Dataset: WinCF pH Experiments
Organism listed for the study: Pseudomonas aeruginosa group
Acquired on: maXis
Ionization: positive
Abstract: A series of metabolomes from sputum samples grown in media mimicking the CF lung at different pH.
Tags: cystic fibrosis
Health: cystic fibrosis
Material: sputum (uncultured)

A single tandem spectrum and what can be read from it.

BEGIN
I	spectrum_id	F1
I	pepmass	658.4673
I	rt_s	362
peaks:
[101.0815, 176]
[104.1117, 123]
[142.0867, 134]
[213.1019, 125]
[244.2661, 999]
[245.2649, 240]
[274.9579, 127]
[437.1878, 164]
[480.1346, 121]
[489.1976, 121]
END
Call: Fragments with one fitting formula: 142.0867 C7H12NO2+, 101.0815 C3H9N4+.
